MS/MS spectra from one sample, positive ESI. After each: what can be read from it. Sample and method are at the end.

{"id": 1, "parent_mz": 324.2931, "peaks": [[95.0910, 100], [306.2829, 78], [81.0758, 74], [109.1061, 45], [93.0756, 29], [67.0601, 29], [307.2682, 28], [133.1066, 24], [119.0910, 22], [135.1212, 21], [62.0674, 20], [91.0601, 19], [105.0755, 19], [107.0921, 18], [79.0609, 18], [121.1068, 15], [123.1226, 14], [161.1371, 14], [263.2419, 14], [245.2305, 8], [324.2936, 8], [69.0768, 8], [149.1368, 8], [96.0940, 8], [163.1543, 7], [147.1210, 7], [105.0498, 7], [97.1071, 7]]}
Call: Tentative composition C20H38NO2+. A better scan would help confirm this. Much of the strong signal is not assigned to this ion. Retention 7.3 min.

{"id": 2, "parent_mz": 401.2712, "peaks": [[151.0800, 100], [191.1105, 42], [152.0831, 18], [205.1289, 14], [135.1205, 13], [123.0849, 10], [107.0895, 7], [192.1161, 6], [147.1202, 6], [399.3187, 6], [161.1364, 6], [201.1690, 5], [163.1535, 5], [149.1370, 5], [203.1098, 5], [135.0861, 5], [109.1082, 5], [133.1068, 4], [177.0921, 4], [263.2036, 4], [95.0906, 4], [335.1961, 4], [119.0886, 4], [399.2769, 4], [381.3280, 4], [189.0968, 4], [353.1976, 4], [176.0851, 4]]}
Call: Tentative composition C23H38NaO4+. Another ion of the same compound would help confirm this. Much of the strong signal is not assigned to this ion. Retention 7.2 min.

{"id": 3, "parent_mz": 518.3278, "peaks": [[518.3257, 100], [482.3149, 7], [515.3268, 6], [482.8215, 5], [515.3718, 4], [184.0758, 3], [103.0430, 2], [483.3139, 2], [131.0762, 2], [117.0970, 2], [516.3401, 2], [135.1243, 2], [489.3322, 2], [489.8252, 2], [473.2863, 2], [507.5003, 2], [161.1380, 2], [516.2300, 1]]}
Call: Tentative composition C26H49NO7P+. Retention 7.1 min.

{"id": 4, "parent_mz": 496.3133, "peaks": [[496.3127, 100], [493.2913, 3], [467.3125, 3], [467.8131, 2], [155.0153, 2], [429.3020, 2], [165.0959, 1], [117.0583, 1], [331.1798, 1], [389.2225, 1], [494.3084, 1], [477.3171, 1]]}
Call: Tentative composition C24H48O8P+. What was isolated is the M+1 isotope of that ion. Retention 7.2 min.

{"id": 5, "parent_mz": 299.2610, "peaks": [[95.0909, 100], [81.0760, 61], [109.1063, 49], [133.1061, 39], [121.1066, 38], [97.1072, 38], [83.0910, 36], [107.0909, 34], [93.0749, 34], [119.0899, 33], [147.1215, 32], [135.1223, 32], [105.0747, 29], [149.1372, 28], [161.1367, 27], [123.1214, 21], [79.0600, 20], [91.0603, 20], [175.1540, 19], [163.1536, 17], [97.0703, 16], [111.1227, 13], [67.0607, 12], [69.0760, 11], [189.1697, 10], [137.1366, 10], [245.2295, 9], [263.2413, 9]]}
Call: The ion is C18H35O3+. Another ion of the same compound would help confirm this. Much of the strong signal is not assigned to this ion. Retention 6.8 min.

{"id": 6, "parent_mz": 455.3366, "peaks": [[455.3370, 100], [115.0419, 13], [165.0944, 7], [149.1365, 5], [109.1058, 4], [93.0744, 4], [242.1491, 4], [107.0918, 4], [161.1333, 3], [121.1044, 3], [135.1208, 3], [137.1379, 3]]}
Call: Tentative composition C24H48NaO6+. A better scan would help confirm this. Retention 7.3 min.

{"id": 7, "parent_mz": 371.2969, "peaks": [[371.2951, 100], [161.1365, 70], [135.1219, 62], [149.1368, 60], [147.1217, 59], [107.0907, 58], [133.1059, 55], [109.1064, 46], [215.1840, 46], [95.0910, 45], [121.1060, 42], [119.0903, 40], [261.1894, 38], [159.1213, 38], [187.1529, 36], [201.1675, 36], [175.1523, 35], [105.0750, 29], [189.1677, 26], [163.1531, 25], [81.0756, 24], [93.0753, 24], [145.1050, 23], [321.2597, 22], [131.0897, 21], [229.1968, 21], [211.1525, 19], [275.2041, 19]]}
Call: Tentative composition C25H39O2+. A better scan would help confirm this. Much of the strong signal is not assigned to this ion. Retention 7.0 min.

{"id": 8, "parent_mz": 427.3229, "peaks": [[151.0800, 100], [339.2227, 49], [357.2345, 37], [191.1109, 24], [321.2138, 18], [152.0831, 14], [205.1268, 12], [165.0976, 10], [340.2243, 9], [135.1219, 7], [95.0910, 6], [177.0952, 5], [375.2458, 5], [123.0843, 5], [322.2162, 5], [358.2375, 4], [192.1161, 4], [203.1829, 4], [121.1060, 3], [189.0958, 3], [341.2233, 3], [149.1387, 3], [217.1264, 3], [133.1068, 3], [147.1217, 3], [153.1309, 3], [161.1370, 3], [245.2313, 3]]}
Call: Likely formula C28H42O3 ([M+H]+, ion C28H43O3+). Much of the strong signal is not assigned to this ion. Retention 7.3 min.

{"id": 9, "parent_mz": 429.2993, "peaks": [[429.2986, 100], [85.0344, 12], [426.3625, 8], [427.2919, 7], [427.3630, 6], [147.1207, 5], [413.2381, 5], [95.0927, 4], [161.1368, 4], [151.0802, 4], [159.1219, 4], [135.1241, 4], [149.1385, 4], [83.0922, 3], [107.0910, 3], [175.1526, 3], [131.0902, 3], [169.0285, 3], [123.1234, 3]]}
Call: Tentative composition C25H42NaO4+. A better scan would help confirm this. Retention 7.1 min.

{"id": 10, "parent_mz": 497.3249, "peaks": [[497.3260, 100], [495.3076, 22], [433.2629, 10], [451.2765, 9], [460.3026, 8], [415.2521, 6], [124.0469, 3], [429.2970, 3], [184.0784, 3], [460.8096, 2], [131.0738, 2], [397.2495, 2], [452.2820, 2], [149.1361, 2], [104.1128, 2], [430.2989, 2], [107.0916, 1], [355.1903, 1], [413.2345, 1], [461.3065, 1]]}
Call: Tentative composition C29H46NaO5+. A better scan would help confirm this. Retention 7.1 min.

{"id": 11, "parent_mz": 467.3148, "peaks": [[467.3143, 100, "C28H44NaO4+ (precursor)"], [465.3011, 13], [317.2452, 12, "C19H34NaO2+ (loss of C9H10O2)"], [151.0804, 5], [318.2532, 4], [191.1095, 2, "C12H15O2+"], [429.3025, 2], [464.3064, 2]]}
Call: Tentative composition C28H44NaO4+. A better scan would help confirm this. Estimated probability 0.81. Retention 7.3 min.

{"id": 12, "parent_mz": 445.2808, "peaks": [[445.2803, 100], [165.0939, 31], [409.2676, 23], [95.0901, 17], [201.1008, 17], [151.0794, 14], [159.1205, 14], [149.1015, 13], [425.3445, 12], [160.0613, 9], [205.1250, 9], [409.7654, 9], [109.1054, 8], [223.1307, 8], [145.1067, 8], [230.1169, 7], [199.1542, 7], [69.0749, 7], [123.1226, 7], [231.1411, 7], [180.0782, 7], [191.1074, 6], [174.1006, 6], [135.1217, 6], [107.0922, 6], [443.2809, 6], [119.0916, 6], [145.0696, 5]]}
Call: No formula scored well. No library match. Retention 6.9 min.

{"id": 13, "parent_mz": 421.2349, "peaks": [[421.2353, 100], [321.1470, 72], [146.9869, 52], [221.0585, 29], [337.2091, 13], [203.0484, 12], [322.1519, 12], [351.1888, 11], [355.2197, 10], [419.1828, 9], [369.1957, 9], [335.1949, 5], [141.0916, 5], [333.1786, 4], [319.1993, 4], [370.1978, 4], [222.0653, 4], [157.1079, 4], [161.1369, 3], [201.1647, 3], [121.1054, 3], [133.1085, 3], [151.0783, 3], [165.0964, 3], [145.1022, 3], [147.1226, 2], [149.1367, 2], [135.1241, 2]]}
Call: [M+Na]+ of C18H39O7P; best candidate, uncertain: Tri(butoxyethyl)phosphate, CCCCOCCOP(=O)(OCCOCCCC)OCCOCCCC. Retention 6.9 min.

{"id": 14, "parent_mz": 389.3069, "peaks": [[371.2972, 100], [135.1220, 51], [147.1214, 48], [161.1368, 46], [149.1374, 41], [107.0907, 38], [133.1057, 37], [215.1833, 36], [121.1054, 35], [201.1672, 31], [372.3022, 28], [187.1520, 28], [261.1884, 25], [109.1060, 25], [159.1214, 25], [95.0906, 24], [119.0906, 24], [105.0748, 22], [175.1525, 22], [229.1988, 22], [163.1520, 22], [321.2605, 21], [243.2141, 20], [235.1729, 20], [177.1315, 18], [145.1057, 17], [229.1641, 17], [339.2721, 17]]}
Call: The ion is C25H41O3+. A better scan would help confirm this. Much of the strong signal is not assigned to this ion. Retention 7.0 min.

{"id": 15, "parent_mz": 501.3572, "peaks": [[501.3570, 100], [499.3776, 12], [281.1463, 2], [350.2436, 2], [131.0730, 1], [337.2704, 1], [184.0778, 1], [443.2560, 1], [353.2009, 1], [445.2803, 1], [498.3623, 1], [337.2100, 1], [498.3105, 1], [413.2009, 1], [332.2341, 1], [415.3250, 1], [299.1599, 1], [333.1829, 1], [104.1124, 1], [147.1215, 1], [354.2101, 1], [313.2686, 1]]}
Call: The ion is C29H50NaO5+. Another ion of the same compound would help confirm this. Retention 6.8 min.

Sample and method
Organism or sample type: Mus musculus
Instrument: impact
Material: feces
Latitude and longitude as deposited: 32.84 N, 117.26 W
Treatment: uninfected control
Health: healthy
Method: LC-MS C18 positive ESI, maXis Impact
Time: day 3 post-infection
Extract: 50% methanol
Infection phase: post
